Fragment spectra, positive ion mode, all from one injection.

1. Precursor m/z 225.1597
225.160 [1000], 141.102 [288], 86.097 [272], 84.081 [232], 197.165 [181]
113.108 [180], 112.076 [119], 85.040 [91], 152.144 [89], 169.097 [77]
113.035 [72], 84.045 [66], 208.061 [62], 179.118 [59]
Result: Likely formula C12H20N2O2 ([M+H]+, ion C12H21N2O2+). Retention 4.7 min.
Annotated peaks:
225.160 = C12H21N2O2+ (precursor)
197.165 = C11H21N2O+ loss of CO
179.118 = C10H15N2O+ loss of C2H6O
169.097 = C8H13N2O2+ loss of C4H8
152.144 = C10H18N+ loss of C2H3NO2
141.102 = C7H13N2O+ loss of C5H8O
113.108 = C6H13N2+
113.035 = C4H5N2O2+
112.076 = C6H10NO+
86.097 = C5H12N+
85.040 = C3H5N2O+
84.081 = C5H10N+
84.045 = C4H6NO+

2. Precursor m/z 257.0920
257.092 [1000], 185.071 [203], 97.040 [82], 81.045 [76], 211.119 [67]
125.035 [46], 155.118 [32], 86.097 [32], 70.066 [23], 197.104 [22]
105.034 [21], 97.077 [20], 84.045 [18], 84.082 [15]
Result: Likely formula C14H12N2O3 ([M+H]+, ion C14H13N2O3+). Retention 4.7 min.
Annotated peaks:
257.092 = C14H13N2O3+ (precursor)
185.071 = C11H9N2O+ loss of C3H4O2
125.035 = C5H5N2O2+
105.034 = C7H5O+
97.040 = C4H5N2O+
84.045 = C4H6NO+
81.045 = C4H5N2+
70.066 = C4H8N+

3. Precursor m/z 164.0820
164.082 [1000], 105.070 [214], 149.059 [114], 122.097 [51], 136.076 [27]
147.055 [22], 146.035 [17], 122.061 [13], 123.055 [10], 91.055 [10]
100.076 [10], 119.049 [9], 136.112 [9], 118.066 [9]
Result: Best ion formula, uncertain: C8H10N3O+. Retention 4.7 min.

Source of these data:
Instrument: Q Exactive
Study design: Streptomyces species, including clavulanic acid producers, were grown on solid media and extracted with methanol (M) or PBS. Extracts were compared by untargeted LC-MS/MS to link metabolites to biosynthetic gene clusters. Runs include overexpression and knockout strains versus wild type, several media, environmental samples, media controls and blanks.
Medium: SY
Extract: PBS
Run type: medium control
Project: Comparative genomics metabolomics analysis of Streptomyces species
